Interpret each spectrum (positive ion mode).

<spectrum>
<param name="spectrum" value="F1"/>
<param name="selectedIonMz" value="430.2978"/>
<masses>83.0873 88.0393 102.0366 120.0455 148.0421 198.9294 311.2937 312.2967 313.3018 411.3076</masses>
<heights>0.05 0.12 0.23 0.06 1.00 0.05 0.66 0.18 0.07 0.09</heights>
<ion>"" "C3H6NO2+" "C4H8NS+" "" "C5H10NO2S+" "" "C20H39O2+ (C3H5NO2S lost)" "" "" ""</ion>
</spectrum>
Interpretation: Ion formula probably C23H44NO4S+. A better scan would help confirm this. Observed at 7.4 min.

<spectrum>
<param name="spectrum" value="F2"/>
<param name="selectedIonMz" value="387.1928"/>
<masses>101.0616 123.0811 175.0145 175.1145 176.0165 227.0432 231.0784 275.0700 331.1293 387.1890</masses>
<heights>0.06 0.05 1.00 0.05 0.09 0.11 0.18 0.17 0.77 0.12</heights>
<ion>"" "C8H11O+" "C6H8O4P+" "" "" "" "C10H16O4P+ (C9H16O2 lost)" "" "C15H24O6P+ (C4H8 lost)" "C19H32O6P+ precursor"</ion>
</spectrum>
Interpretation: Ion formula probably C19H32O6P+. Observed at 5.8 min.
Structure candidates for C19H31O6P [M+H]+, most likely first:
CC(C)(C)c1ccc(OP2(=O)OCC(CO)(CO)CO2)c(C(C)(C)C)c1 (in silico), p=0.18
other, p=0.82

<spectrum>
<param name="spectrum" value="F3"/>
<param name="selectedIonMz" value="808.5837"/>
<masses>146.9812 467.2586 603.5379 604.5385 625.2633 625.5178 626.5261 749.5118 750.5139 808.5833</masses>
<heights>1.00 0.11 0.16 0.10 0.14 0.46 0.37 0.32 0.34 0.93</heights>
<ion>"C2H5NaO4P+" "" "" "" "" "" "" "C41H75NaO8P+ (C3H9N lost)" "" "C44H84NNaO8P+ precursor"</ion>
</spectrum>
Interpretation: Ion formula C44H84NNaO8P+; adduct and structure open. Class: Glycerophospholipids. Observed at 7.9 min.

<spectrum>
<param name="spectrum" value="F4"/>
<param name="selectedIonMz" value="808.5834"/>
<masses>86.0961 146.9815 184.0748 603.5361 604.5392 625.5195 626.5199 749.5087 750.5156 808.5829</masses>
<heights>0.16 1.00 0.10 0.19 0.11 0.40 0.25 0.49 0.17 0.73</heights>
<ion>"C5H12N+" "C2H5NaO4P+" "C12H10NO+" "" "" "" "C35H74NNaO4P+ (C9H10O4 lost)" "C41H75NaO8P+ (C3H9N lost)" "" "C44H84NNaO8P+ precursor"</ion>
</spectrum>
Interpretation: Ion formula C44H84NNaO8P+; adduct and structure open. Class: Glycerophospholipids. Observed at 8.1 min.

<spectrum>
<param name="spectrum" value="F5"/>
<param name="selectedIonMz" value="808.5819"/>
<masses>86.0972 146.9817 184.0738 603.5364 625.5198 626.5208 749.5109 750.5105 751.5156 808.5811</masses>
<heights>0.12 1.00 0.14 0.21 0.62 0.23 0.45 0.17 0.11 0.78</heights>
<ion>"C5H12N+" "C2H5NaO4P+" "" "" "" "" "C41H75NaO8P+ (C3H9N lost)" "" "" "C44H84NNaO8P+ precursor"</ion>
</spectrum>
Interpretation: Ion formula C44H84NNaO8P+; adduct and structure open. Class: Glycerophospholipids. Observed at 8.1 min.

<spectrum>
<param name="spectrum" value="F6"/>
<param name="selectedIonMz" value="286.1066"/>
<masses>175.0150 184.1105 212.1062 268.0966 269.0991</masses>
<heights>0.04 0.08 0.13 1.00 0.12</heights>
<ion>"" "C13H14N+ (C3H2O4 lost)" "C14H14NO+ (C2H2O3 lost)" "C16H14NO3+ (H2O lost)" ""</ion>
</spectrum>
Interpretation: Likely Coumarin 343, O=C(O)c1cc2cc3c4c(c2oc1=O)CCCN4CCC3 (C16H15NO4, [M+H]+). Observed at 5.0 min.
Structure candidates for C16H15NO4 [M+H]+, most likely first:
Coumarin 343, O=C(O)c1cc2cc3c4c(c2oc1=O)CCCN4CCC3, p=0.82
other, p=0.18

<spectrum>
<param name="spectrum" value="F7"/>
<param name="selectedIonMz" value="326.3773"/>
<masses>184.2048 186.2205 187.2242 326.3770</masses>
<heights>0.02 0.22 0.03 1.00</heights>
<ion>"C12H26N+ (C10H22 lost)" "C12H28N+ (C10H20 lost)" "" "C22H48N+ precursor"</ion>
</spectrum>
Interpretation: Likely Didecyl-dimethylammonium, CCCCCCCCCC[N+](C)(C)CCCCCCCCCC or a close isomer (C22H48N, [M]+). Observed at 7.0 min.
Structure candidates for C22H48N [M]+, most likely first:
Didecyl-dimethylammonium, CCCCCCCCCC[N+](C)(C)CCCCCCCCCC, p=0.81
other, p=0.19

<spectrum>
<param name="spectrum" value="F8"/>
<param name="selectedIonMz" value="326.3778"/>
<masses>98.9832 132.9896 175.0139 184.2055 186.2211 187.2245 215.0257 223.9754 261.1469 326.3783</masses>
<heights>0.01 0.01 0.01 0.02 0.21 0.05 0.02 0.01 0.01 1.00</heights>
<ion>"" "" "" "C12H26N+ (C10H22 lost)" "C12H28N+ (C10H20 lost)" "" "" "" "" "C22H48N+ precursor"</ion>
</spectrum>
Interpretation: [M]+ of C22H48N; a weak lead is Didecyl-dimethylammonium, CCCCCCCCCC[N+](C)(C)CCCCCCCCCC or something close to it. Class: Organonitrogen compounds. Observed at 6.7 min.
Structure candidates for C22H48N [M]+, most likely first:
Didecyl-dimethylammonium, CCCCCCCCCC[N+](C)(C)CCCCCCCCCC, p=0.58
other, p=0.42

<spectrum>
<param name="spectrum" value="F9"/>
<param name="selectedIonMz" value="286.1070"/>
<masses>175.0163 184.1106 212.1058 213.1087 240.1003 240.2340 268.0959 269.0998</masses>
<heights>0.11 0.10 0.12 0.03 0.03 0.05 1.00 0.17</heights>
<ion>"" "C13H14N+ (C3H2O4 lost)" "C14H14NO+ (C2H2O3 lost)" "" "" "" "C16H14NO3+ (H2O lost)" ""</ion>
</spectrum>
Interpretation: Likely Coumarin 343, O=C(O)c1cc2cc3c4c(c2oc1=O)CCCN4CCC3 (C16H15NO4, [M+H]+). Class: Coumarins and derivatives. Observed at 4.9 min.
Structure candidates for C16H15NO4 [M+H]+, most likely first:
Coumarin 343, O=C(O)c1cc2cc3c4c(c2oc1=O)CCCN4CCC3, p=0.82
other, p=0.18

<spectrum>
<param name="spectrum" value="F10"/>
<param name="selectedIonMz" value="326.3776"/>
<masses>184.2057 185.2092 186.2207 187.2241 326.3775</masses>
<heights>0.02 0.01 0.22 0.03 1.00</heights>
<ion>"C12H26N+ (C10H22 lost)" "" "C12H28N+ (C10H20 lost)" "" "C22H48N+ precursor"</ion>
</spectrum>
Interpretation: Likely Didecyl-dimethylammonium, CCCCCCCCCC[N+](C)(C)CCCCCCCCCC or a close isomer (C22H48N, [M]+). Class: Organonitrogen compounds. Observed at 6.9 min.
Structure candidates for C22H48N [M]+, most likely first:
Didecyl-dimethylammonium, CCCCCCCCCC[N+](C)(C)CCCCCCCCCC, p=0.81
other, p=0.19

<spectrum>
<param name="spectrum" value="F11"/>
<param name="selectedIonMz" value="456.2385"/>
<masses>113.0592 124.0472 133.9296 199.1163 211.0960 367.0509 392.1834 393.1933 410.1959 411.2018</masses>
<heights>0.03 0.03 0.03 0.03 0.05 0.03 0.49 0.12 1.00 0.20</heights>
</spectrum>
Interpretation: Mass differences fit C2H6O to 410.1959. Observed at 6.6 min.

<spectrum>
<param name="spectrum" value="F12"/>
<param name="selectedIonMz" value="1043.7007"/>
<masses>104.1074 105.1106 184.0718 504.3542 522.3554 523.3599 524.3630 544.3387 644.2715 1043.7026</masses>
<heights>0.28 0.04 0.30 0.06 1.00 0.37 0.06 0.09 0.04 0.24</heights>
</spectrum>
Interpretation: Ion formula C52H105N2O14P2+; adduct and structure open. Some main peaks are unassigned, so the spectrum may be mixed. Observed at 6.8 min.

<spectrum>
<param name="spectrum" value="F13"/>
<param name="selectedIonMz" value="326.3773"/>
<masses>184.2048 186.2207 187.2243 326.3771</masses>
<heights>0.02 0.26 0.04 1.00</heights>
<ion>"C12H26N+ (C10H22 lost)" "C12H28N+ (C10H20 lost)" "" "C22H48N+ precursor"</ion>
</spectrum>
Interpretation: Likely Didecyl-dimethylammonium, CCCCCCCCCC[N+](C)(C)CCCCCCCCCC or a close isomer (C22H48N, [M]+). Class: Organonitrogen compounds. Observed at 7.2 min.
Structure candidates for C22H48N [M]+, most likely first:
Didecyl-dimethylammonium, CCCCCCCCCC[N+](C)(C)CCCCCCCCCC, p=0.81
other, p=0.19

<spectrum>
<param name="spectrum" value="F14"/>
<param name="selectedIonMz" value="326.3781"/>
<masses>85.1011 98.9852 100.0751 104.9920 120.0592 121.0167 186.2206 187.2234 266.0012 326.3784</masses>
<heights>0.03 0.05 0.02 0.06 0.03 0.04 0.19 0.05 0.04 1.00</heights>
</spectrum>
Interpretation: Ion formula probably C22H48N+. Observed at 7.5 min.

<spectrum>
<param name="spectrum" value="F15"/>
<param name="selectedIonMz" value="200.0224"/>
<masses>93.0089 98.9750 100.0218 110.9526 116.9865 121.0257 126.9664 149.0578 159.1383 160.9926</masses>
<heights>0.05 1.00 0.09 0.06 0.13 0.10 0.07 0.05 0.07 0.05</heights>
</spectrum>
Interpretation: Reads as inorganic or metal-containing ion. Observed at 5.8 min.

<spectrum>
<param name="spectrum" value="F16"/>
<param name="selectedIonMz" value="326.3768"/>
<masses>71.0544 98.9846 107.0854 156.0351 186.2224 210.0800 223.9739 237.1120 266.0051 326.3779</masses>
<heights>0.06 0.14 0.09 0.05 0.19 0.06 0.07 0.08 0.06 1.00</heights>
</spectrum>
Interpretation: [M]+ of C22H48N; a weak lead is Didecyl-dimethylammonium, CCCCCCCCCC[N+](C)(C)CCCCCCCCCC or something close to it. Observed at 7.6 min.

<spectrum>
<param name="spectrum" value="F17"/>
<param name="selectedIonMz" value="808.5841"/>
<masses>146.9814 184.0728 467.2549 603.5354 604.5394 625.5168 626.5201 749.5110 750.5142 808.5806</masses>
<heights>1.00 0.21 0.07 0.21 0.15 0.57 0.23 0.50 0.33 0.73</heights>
<ion>"C2H5NaO4P+" "" "C23H41NaO6P+" "" "" "" "" "C41H75NaO8P+ (C3H9N lost)" "" "C44H84NNaO8P+ precursor"</ion>
</spectrum>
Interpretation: Ion formula C44H84NNaO8P+; adduct and structure open. Class: Glycerophospholipids. Observed at 7.8 min.

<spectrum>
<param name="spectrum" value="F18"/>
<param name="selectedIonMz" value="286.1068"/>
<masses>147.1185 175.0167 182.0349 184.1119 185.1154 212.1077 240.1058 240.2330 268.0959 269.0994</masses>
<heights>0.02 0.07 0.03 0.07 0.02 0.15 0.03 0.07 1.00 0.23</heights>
<ion>"" "" "" "C13H14N+ (C3H2O4 lost)" "" "C14H14NO+ (C2H2O3 lost)" "" "" "C16H14NO3+ (H2O lost)" ""</ion>
</spectrum>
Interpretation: Likely formula C16H15NO4 ([M+H]+, ion C16H16NO4+). A better scan would help confirm this. Observed at 4.9 min.
Structure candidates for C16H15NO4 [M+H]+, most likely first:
Coumarin 343, O=C(O)c1cc2cc3c4c(c2oc1=O)CCCN4CCC3, p=0.37
other, p=0.63

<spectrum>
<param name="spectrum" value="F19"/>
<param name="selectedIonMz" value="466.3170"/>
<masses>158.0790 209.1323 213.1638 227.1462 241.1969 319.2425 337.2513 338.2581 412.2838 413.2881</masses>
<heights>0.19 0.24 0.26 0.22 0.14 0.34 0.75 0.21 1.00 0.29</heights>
<ion>"" "C16H17+" "C16H21+" "" "" "C24H31+ (C2H13NO6 lost)" "C24H33O+ (C2H11NO5 lost)" "" "C26H38NO3+ (3 H2O lost)" ""</ion>
</spectrum>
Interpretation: Likely glycocholic acid, CC(CCC(=O)NCC(=O)O)C1CCC2C3C(O)CC4CC(O)CCC4(C)C3CC(O)C12C (C26H43NO6, [M+H]+). Class: Steroids and steroid derivatives. Observed at 4.9 min.
Structure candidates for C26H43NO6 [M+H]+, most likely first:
glycocholic acid, CC(CCC(=O)NCC(=O)O)C1CCC2C3C(O)CC4CC(O)CCC4(C)C3CC(O)C12C, p=0.81
CC(CCC(=O)NCC(=O)O)C1CCC2C3(O)CCC4CC(O)CCC4(C)C3CC(O)C12C, p=0.06
other, p=0.13

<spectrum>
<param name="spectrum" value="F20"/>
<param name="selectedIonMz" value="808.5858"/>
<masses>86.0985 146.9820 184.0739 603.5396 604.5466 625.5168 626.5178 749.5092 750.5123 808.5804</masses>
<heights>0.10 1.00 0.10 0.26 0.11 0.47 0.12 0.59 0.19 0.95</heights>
<ion>"" "C2H5NaO4P+" "" "" "" "" "" "C41H75NaO8P+ (C3H9N lost)" "" "C44H84NNaO8P+ precursor"</ion>
</spectrum>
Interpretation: Ion formula C44H84NNaO8P+; adduct and structure open. Class: Glycerophospholipids. Observed at 7.9 min.

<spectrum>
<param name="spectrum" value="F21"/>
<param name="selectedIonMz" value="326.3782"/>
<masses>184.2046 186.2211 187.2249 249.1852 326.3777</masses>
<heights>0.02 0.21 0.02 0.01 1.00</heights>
<ion>"C12H26N+ (C10H22 lost)" "C12H28N+ (C10H20 lost)" "" "" "C22H48N+ precursor"</ion>
</spectrum>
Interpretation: Likely Didecyl-dimethylammonium, CCCCCCCCCC[N+](C)(C)CCCCCCCCCC or a close isomer (C22H48N, [M]+). Class: Organonitrogen compounds. Observed at 6.8 min.
Structure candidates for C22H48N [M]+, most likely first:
Didecyl-dimethylammonium, CCCCCCCCCC[N+](C)(C)CCCCCCCCCC, p=0.81
other, p=0.19

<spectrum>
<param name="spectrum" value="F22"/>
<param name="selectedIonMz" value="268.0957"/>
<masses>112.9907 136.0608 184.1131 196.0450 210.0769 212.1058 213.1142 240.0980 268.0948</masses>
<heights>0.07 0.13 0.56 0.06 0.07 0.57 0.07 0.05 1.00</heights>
<ion>"" "" "C13H14N+ (C3O3 lost)" "" "" "C14H14NO+ (C2O2 lost)" "" "" "C16H14NO3+ precursor"</ion>
</spectrum>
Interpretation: Ion formula C16H14NO3+; adduct and structure open. A better scan would help confirm this. Observed at 5.1 min.

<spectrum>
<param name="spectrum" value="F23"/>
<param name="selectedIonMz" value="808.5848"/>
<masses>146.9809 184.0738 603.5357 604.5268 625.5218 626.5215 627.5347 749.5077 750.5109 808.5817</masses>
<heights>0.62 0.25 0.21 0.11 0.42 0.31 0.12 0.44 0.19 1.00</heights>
<ion>"C2H5NaO4P+" "" "" "" "C41H69O4+ (C3H15NNaO4P lost)" "" "" "C41H75NaO8P+ (C3H9N lost)" "" "C44H84NNaO8P+ precursor"</ion>
</spectrum>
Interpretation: Ion formula C44H84NNaO8P+; adduct and structure open. Class: Glycerophospholipids. Observed at 7.7 min.

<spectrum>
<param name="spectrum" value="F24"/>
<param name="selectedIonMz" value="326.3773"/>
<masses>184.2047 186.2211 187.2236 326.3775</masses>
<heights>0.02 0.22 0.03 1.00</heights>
<ion>"C12H26N+ (C10H22 lost)" "C12H28N+ (C10H20 lost)" "" "C22H48N+ precursor"</ion>
</spectrum>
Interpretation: Likely Didecyl-dimethylammonium, CCCCCCCCCC[N+](C)(C)CCCCCCCCCC or a close isomer (C22H48N, [M]+). Observed at 7.2 min.
Structure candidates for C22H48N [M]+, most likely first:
Didecyl-dimethylammonium, CCCCCCCCCC[N+](C)(C)CCCCCCCCCC, p=0.81
other, p=0.19

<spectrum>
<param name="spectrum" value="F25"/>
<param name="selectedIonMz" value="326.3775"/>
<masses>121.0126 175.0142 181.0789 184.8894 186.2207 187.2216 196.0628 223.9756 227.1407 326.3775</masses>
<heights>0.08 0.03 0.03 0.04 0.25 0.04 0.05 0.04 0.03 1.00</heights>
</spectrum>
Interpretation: [M]+ of C22H48N; a weak lead is Didecyl-dimethylammonium, CCCCCCCCCC[N+](C)(C)CCCCCCCCCC or something close to it. Observed at 7.5 min.

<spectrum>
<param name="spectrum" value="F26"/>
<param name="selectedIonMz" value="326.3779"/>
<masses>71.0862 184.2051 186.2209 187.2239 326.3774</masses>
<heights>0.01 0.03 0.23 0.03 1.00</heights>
<ion>"" "C12H26N+ (C10H22 lost)" "C12H28N+ (C10H20 lost)" "" "C22H48N+ precursor"</ion>
</spectrum>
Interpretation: Likely Didecyl-dimethylammonium, CCCCCCCCCC[N+](C)(C)CCCCCCCCCC or a close isomer (C22H48N, [M]+). Class: Organonitrogen compounds. Observed at 7.3 min.
Structure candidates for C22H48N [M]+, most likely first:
Didecyl-dimethylammonium, CCCCCCCCCC[N+](C)(C)CCCCCCCCCC, p=0.81
other, p=0.19

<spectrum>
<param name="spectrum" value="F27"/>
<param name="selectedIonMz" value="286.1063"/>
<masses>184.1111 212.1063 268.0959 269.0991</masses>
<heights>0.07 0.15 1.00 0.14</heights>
<ion>"C13H14N+ (C3H2O4 lost)" "C14H14NO+ (C2H2O3 lost)" "C16H14NO3+ (H2O lost)" ""</ion>
</spectrum>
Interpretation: Likely Coumarin 343, O=C(O)c1cc2cc3c4c(c2oc1=O)CCCN4CCC3 (C16H15NO4, [M+H]+). Observed at 5.1 min.
Structure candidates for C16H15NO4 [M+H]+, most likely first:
Coumarin 343, O=C(O)c1cc2cc3c4c(c2oc1=O)CCCN4CCC3, p=0.82
other, p=0.18

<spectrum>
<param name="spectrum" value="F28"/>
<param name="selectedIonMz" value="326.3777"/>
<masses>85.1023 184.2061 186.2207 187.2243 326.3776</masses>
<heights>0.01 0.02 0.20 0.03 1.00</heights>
<ion>"" "C12H26N+ (C10H22 lost)" "C12H28N+ (C10H20 lost)" "" "C22H48N+ precursor"</ion>
</spectrum>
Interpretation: Likely Didecyl-dimethylammonium, CCCCCCCCCC[N+](C)(C)CCCCCCCCCC or a close isomer (C22H48N, [M]+). Class: Organonitrogen compounds. Observed at 6.8 min.
Structure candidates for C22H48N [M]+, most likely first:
Didecyl-dimethylammonium, CCCCCCCCCC[N+](C)(C)CCCCCCCCCC, p=0.81
other, p=0.19

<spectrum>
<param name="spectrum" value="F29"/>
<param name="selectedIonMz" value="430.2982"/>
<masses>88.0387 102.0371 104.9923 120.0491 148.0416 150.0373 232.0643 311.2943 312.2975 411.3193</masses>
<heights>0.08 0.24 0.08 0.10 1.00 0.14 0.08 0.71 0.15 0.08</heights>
<ion>"C3H6NO2+" "C4H8NS+" "" "" "C5H10NO2S+" "C8H8NS+" "C9H14NO4S+ (C14H30 lost)" "C20H39O2+ (C3H5NO2S lost)" "" ""</ion>
</spectrum>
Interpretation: Ion formula probably C23H44NO4S+. Observed at 7.4 min.

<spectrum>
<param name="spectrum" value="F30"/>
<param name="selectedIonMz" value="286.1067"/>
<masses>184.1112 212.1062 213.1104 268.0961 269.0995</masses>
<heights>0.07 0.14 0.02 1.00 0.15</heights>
<ion>"C13H14N+ (C3H2O4 lost)" "C14H14NO+ (C2H2O3 lost)" "" "C16H14NO3+ (H2O lost)" ""</ion>
</spectrum>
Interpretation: Likely Coumarin 343, O=C(O)c1cc2cc3c4c(c2oc1=O)CCCN4CCC3 (C16H15NO4, [M+H]+). Observed at 5.1 min.
Structure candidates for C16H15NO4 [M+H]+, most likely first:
Coumarin 343, O=C(O)c1cc2cc3c4c(c2oc1=O)CCCN4CCC3, p=0.82
other, p=0.18

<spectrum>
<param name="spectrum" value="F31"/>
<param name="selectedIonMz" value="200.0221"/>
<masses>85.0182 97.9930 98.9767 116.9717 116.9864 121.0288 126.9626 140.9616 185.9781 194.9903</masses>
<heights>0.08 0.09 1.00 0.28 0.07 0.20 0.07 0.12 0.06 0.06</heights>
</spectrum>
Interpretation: Reads as inorganic or metal-containing ion. A better scan would help confirm this. Observed at 5.7 min.

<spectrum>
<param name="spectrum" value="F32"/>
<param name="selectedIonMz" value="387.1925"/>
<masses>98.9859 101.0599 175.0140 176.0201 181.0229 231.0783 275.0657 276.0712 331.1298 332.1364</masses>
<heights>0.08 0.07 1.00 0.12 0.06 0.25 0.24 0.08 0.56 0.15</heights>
<ion>"" "C5H9O2+" "C6H8O4P+" "" "" "C10H16O4P+ (C9H16O2 lost)" "C11H16O6P+ (C8H16 lost)" "" "C15H24O6P+ (C4H8 lost)" ""</ion>
</spectrum>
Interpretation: Ion formula probably C19H32O6P+. Observed at 5.8 min.
Structure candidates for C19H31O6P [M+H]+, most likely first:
CC(C)(C)c1ccc(OP2(=O)OCC(CO)(CO)CO2)c(C(C)(C)C)c1 (in silico), p=0.18
other, p=0.82

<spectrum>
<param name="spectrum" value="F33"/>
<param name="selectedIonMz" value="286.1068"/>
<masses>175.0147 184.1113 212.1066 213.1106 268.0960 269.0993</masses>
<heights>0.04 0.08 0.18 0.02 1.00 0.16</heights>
<ion>"" "C13H14N+ (C3H2O4 lost)" "C14H14NO+ (C2H2O3 lost)" "" "C16H14NO3+ (H2O lost)" ""</ion>
</spectrum>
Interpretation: Likely Coumarin 343, O=C(O)c1cc2cc3c4c(c2oc1=O)CCCN4CCC3 (C16H15NO4, [M+H]+). Class: Coumarins and derivatives. Observed at 5.0 min.
Structure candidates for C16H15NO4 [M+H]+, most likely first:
Coumarin 343, O=C(O)c1cc2cc3c4c(c2oc1=O)CCCN4CCC3, p=0.82
other, p=0.18

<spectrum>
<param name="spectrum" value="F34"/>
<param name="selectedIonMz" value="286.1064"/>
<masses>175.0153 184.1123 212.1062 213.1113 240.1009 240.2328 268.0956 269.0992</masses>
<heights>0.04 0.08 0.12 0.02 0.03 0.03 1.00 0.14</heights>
<ion>"" "C13H14N+ (C3H2O4 lost)" "C14H14NO+ (C2H2O3 lost)" "" "" "" "C16H14NO3+ (H2O lost)" ""</ion>
</spectrum>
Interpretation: Likely Coumarin 343, O=C(O)c1cc2cc3c4c(c2oc1=O)CCCN4CCC3 (C16H15NO4, [M+H]+). Class: Coumarins and derivatives. Observed at 5.0 min.
Structure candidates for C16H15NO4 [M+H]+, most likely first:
Coumarin 343, O=C(O)c1cc2cc3c4c(c2oc1=O)CCCN4CCC3, p=0.82
other, p=0.18

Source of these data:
Acquired on: impact
Run details: medium: SCFM2 artificial sputum medium; run type: medium control; time: 72 h; setting: static 24-well plate, 37 C
Study: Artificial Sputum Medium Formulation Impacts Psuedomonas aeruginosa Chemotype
